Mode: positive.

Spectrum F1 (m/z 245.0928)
MZ=245.0963; I=32; id=C10H17N2O3S+ (precursor) / MZ=186.1148; I=11 / MZ=181.0973; I=100; id=C9H13N2O2+ (CH4OS lost) / MZ=163.1229; I=14; id=C10H15N2+ (H2O3S lost) / MZ=142.1228; I=14; id=C8H16NO+ (C2HNO2S lost) / MZ=137.0710; I=14; id=C7H9N2O+ (C3H8O2S lost) / MZ=125.0719; I=9; id=C6H9N2O+ (C4H8O2S lost) / MZ=112.0761; I=12; id=C6H10NO+ (C4H7NO2S lost) / MZ=86.0971; I=24; id=C5H12N+ (C5H5NO3S lost) / MZ=70.0659; I=11; id=C4H8N+ (C6H9NO3S lost)
Result: Ion C10H17N2O3S+, likely [M+H]+ of C10H16N2O3S; structure open. RT = 4.3 min

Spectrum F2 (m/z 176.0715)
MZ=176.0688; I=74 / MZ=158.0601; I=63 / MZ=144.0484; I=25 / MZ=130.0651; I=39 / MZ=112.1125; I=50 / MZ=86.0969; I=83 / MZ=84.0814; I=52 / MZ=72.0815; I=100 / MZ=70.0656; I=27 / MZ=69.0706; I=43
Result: Small ions: 130.0651 C9H8N+, 70.0656 C4H8N+. Often a marker: 130.0651 (indole methylene), 70.0656 (proline immonium); isomers are possible. RT = 4.4 min

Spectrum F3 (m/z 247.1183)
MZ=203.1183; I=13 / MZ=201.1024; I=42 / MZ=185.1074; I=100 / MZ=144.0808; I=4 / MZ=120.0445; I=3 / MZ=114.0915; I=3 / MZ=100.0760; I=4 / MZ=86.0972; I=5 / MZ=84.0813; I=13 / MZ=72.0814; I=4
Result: Tentative formulas, best first: C12H15N4O2+ 0.09. Small ions: 84.0813 C5H10N+. RT = 4.3 min

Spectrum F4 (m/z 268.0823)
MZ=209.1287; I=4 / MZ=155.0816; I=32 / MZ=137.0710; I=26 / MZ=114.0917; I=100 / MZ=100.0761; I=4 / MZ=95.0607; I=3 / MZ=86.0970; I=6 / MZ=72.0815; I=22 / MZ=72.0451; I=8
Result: Small ions: 137.0710 C7H9N2O+, 114.0917 C6H12NO+, 72.0815 C4H10N+, 72.0451 C3H6NO+. RT = 4.2 min

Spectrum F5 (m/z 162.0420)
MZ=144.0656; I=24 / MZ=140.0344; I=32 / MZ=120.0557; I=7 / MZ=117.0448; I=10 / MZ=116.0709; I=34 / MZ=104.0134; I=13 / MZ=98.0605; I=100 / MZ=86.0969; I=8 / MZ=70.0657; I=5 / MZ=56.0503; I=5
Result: Small ions: 117.0448 C7H5N2+, 98.0605 C5H8NO+, 70.0657 C4H8N+. RT = 4.4 min

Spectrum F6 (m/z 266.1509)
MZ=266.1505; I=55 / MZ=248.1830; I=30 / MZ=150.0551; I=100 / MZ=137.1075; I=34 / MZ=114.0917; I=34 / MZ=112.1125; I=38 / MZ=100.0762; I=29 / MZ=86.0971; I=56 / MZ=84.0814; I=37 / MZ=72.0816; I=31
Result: Tentative formulas, best first: C13H20N3O3+ 0.50. The first would be C13H19N3O3 as [M+H]+. Under C13H20N3O3+: peaks explained: 150.0551 C8H8NO2+, 137.1075 C8H13N2+, 114.0917 C6H12NO+, 112.1125 C7H14N+, 100.0762 C5H10NO+, 86.0971 C5H12N+, 84.0814 C5H10N+, 72.0816 C4H10N+. RT = 4.2 min

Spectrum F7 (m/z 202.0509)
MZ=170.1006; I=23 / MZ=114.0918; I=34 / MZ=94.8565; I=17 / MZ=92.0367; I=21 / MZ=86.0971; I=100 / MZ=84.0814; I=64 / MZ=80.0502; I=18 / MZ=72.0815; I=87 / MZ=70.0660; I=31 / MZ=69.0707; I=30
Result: Tentative formulas, best first: C6H13NNaO3S+ 0.09. Small ions: 80.0502 C5H6N+. RT = 4.2 min

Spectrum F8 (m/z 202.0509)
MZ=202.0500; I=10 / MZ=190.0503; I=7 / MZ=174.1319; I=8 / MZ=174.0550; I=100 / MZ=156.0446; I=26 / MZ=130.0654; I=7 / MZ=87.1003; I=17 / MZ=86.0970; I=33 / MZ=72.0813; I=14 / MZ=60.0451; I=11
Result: Small ions: 130.0654 C9H8N+, 60.0451 C2H6NO+. RT = 4.2 min

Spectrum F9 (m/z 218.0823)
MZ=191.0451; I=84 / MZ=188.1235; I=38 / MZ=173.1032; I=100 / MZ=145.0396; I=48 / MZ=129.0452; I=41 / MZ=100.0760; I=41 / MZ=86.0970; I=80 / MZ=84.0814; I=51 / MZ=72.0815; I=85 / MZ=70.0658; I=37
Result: Small ions: 173.1032 C6H13N4O2+, 70.0658 C4H8N+. Often a marker: 70.0658 (proline immonium); isomers are possible. RT = 4.2 min

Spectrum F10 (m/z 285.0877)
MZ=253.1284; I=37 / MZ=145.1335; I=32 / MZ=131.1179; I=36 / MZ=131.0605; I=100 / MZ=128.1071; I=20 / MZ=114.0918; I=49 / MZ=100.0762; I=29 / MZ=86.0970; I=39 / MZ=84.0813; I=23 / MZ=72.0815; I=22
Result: Small ions: 131.1179 C6H15N2O+, 131.0605 C8H7N2+, 100.0762 C5H10NO+, 84.0813 C5H10N+, 72.0815 C4H10N+. Often a marker: 84.0813 (lysine or pipecolate immonium); isomers are possible. RT = 4.3 min

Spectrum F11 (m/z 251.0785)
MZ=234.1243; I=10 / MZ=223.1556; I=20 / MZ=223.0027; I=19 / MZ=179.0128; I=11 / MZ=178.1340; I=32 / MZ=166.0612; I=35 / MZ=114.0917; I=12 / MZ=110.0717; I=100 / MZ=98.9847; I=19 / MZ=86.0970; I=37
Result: Small ions: 114.0917 C6H12NO+, 110.0717 C5H8N3+, 86.0970 C5H12N+. Often a marker: 110.0717 (histidine immonium), 86.0970 (leucine or isoleucine immonium); isomers are possible. RT = 4.3 min

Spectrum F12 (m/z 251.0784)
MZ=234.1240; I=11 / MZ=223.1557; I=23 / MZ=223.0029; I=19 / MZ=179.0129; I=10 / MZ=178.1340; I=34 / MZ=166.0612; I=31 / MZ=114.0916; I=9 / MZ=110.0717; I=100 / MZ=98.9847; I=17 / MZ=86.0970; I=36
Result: Small ions: 114.0916 C6H12NO+, 110.0717 C5H8N3+, 86.0970 C5H12N+. Often a marker: 110.0717 (histidine immonium), 86.0970 (leucine or isoleucine immonium); isomers are possible. RT = 4.3 min

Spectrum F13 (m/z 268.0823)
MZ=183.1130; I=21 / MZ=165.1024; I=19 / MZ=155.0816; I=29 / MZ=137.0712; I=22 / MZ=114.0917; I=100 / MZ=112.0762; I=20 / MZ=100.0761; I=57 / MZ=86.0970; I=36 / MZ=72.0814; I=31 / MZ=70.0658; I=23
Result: Tentative formulas, best first: C13H18NOS2+ 0.26; C12H14NO6+ 0.14. Small ions: 137.0712 C7H9N2O+, 114.0917 C6H12NO+, 112.0762 C6H10NO+, 100.0761 C5H10NO+, 72.0814 C4H10N+, 70.0658 C4H8N+. Often a marker: 70.0658 (proline immonium); isomers are possible. RT = 4.2 min

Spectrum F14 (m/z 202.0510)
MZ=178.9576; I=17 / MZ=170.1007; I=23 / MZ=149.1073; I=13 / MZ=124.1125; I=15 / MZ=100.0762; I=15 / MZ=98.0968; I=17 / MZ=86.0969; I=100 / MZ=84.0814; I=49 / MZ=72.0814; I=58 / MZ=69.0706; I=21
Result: Tentative formulas, best first: C6H13NNaO3S+ 0.09. RT = 4.2 min

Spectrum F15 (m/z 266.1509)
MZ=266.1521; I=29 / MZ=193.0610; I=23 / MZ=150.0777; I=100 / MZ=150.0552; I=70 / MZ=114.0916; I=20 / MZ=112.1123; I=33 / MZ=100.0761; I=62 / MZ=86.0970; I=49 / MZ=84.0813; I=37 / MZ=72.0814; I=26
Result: Small ions: 114.0916 C6H12NO+, 112.1123 C7H14N+, 100.0761 C5H10NO+, 86.0970 C5H12N+, 84.0813 C5H10N+, 72.0814 C4H10N+. Often a marker: 86.0970 (leucine or isoleucine immonium), 84.0813 (lysine or pipecolate immonium); isomers are possible. RT = 4.3 min

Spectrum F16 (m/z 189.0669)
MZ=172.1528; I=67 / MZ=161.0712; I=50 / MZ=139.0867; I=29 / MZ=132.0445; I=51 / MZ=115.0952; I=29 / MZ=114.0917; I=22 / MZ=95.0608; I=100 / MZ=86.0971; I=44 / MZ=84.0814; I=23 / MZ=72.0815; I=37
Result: Small ions: 139.0867 C7H11N2O+, 114.0917 C6H12NO+, 95.0608 C5H7N2+. RT = 4.2 min

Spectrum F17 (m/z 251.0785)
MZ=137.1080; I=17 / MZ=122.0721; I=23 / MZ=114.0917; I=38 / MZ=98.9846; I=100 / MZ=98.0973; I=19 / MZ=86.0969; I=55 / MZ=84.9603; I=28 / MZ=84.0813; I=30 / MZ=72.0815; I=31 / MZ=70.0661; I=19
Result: Small ions: 137.1080 C8H13N2+, 114.0917 C6H12NO+, 98.0973 C6H12N+, 86.0969 C5H12N+, 84.0813 C5H10N+, 72.0815 C4H10N+. Often a marker: 86.0969 (leucine or isoleucine immonium), 84.0813 (lysine or pipecolate immonium); isomers are possible. RT = 4.3 min

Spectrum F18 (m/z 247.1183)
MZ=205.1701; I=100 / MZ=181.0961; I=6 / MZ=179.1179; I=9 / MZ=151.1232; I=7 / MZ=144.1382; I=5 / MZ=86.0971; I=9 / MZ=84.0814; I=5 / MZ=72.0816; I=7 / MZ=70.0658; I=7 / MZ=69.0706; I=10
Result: Small ions: 151.1232 C9H15N2+, 86.0971 C5H12N+, 84.0814 C5H10N+, 72.0816 C4H10N+, 70.0658 C4H8N+, 69.0706 C5H9+. RT = 4.2 min

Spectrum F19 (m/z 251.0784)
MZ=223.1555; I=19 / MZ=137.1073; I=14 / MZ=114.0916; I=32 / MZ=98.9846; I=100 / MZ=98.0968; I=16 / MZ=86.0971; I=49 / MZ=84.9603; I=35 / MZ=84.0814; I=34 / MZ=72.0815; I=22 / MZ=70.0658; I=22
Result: Small ions: 137.1073 C8H13N2+, 114.0916 C6H12NO+, 98.0968 C6H12N+, 86.0971 C5H12N+, 84.0814 C5H10N+, 72.0815 C4H10N+, 70.0658 C4H8N+. Often a marker: 86.0971 (leucine or isoleucine immonium), 84.0814 (lysine or pipecolate immonium), 70.0658 (proline immonium); isomers are possible. RT = 4.3 min

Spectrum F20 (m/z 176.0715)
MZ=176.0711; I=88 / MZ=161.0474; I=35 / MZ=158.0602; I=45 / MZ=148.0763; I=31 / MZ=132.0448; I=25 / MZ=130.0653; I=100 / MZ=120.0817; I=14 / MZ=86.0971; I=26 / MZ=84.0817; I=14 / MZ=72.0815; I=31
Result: Neutral losses: CO to 148.0763, CH2O2 to 130.0653. Small ions: 130.0653 C9H8N+, 120.0817 C8H10N+. Often a marker: 130.0653 (indole methylene); isomers are possible. RT = 4.2 min

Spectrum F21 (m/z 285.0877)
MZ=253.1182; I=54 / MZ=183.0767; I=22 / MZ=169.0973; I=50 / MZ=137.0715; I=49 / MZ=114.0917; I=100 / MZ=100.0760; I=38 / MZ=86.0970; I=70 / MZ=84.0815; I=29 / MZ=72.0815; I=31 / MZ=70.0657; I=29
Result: Small ions: 137.0715 C7H9N2O+, 100.0760 C5H10NO+, 84.0815 C5H10N+, 72.0815 C4H10N+, 70.0657 C4H8N+. Often a marker: 84.0815 (lysine or pipecolate immonium), 70.0657 (proline immonium); isomers are possible. RT = 4.3 min

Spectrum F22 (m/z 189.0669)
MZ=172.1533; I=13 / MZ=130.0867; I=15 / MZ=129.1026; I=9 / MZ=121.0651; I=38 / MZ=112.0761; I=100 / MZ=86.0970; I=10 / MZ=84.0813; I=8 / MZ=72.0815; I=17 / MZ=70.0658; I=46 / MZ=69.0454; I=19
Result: Small ions: 121.0651 C8H9O+, 112.0761 C6H10NO+, 69.0454 C3H5N2+. RT = 4.2 min

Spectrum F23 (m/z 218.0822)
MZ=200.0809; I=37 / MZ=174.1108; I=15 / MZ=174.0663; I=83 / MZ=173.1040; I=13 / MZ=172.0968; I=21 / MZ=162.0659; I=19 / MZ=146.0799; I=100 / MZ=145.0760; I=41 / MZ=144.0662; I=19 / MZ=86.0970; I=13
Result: Ion formula probably C12H12NO3+. A better scan would help confirm this. RT = 4.3 min

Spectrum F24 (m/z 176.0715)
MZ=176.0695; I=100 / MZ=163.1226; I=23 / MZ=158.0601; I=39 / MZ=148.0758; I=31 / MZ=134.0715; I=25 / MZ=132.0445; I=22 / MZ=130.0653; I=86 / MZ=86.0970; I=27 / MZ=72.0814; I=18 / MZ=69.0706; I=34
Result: Neutral losses: CH2O2 to 130.0653. Small ions: 130.0653 C9H8N+. Often a marker: 130.0653 (indole methylene); isomers are possible. RT = 4.2 min

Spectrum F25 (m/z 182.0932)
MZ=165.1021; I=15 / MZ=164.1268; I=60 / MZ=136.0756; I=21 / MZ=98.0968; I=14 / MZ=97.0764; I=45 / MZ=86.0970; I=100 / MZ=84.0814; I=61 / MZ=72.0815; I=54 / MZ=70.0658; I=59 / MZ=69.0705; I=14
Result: Small ions: 98.0968 C6H12N+, 97.0764 C5H9N2+, 86.0970 C5H12N+, 84.0814 C5H10N+, 72.0815 C4H10N+, 70.0658 C4H8N+, 69.0705 C5H9+. Often a marker: 86.0970 (leucine or isoleucine immonium), 84.0814 (lysine or pipecolate immonium), 70.0658 (proline immonium); isomers are possible. RT = 4.3 min

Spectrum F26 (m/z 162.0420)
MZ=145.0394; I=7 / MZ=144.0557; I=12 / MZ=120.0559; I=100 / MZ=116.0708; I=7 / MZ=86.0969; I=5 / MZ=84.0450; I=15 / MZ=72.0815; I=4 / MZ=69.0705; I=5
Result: Small ions: 84.0450 C4H6NO+. Often a marker: 84.0450 (glutamate or glutamine fragment); isomers are possible. RT = 4.2 min

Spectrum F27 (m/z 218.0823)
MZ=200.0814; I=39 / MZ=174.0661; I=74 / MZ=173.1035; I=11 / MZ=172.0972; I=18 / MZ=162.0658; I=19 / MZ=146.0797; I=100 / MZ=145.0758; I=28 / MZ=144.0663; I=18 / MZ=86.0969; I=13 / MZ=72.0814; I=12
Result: Small ions: 173.1035 C6H13N4O2+. RT = 4.3 min

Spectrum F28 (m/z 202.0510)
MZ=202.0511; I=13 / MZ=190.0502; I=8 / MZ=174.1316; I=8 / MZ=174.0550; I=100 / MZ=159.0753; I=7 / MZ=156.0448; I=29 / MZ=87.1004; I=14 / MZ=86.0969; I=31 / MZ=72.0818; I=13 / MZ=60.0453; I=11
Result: Neutral losses: CH2O2 to 156.0448. RT = 4.2 min

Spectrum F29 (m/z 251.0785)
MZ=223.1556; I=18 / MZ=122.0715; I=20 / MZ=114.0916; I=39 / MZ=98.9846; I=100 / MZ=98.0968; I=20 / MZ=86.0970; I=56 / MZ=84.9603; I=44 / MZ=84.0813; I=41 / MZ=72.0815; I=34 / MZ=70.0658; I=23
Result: Small ions: 122.0715 C6H8N3+, 114.0916 C6H12NO+, 98.0968 C6H12N+, 86.0970 C5H12N+, 84.0813 C5H10N+, 72.0815 C4H10N+, 70.0658 C4H8N+. Often a marker: 86.0970 (leucine or isoleucine immonium), 84.0813 (lysine or pipecolate immonium), 70.0658 (proline immonium); isomers are possible. RT = 4.3 min

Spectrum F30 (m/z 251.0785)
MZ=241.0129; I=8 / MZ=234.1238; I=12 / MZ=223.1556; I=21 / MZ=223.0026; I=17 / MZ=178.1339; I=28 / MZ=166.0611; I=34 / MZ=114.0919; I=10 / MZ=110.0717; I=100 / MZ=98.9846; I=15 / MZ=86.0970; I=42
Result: Small ions: 114.0919 C6H12NO+, 110.0717 C5H8N3+, 86.0970 C5H12N+. Often a marker: 110.0717 (histidine immonium), 86.0970 (leucine or isoleucine immonium); isomers are possible. RT = 4.3 min

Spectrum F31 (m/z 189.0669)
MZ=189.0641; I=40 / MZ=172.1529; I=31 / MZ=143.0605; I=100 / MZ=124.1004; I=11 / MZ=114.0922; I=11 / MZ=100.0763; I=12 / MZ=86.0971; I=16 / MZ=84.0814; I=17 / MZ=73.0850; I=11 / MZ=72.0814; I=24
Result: Small ions: 143.0605 C9H7N2+, 114.0922 C6H12NO+. RT = 4.3 min

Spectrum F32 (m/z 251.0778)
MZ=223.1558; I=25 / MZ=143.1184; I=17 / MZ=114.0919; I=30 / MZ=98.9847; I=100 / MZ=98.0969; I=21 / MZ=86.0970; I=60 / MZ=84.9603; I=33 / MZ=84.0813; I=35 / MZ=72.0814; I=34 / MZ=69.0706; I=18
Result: Small ions: 143.1184 C7H15N2O+, 114.0919 C6H12NO+, 98.0969 C6H12N+, 86.0970 C5H12N+, 84.0813 C5H10N+, 72.0814 C4H10N+. Often a marker: 86.0970 (leucine or isoleucine immonium), 84.0813 (lysine or pipecolate immonium); isomers are possible. RT = 4.3 min

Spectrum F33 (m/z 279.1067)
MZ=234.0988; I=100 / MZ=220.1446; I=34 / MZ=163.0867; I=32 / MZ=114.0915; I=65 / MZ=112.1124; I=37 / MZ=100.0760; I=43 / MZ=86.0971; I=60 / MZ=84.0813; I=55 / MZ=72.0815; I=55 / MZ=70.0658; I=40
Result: Small ions: 114.0915 C6H12NO+, 100.0760 C5H10NO+, 86.0971 C5H12N+, 84.0813 C5H10N+, 72.0815 C4H10N+, 70.0658 C4H8N+. Often a marker: 86.0971 (leucine or isoleucine immonium), 84.0813 (lysine or pipecolate immonium), 70.0658 (proline immonium); isomers are possible. RT = 4.2 min

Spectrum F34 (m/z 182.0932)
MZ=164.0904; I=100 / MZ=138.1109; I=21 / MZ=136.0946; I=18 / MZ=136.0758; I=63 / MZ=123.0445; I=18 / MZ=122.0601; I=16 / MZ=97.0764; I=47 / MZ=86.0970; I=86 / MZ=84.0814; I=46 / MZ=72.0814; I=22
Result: Small ions: 136.0758 C8H10NO+, 123.0445 C7H7O2+, 122.0601 C7H8NO+, 97.0764 C5H9N2+, 86.0970 C5H12N+, 84.0814 C5H10N+, 72.0814 C4H10N+. Often a marker: 136.0758 (tyrosine immonium), 86.0970 (leucine or isoleucine immonium), 84.0814 (lysine or pipecolate immonium); isomers are possible. RT = 4.2 min

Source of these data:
Species: Caenorhabditis elegans
Mass spectrometer: Q Exactive HF
This injection: genotype: wild type (N2); material: spent medium (exo-metabolome); method: MS2 acquisition: prm
Data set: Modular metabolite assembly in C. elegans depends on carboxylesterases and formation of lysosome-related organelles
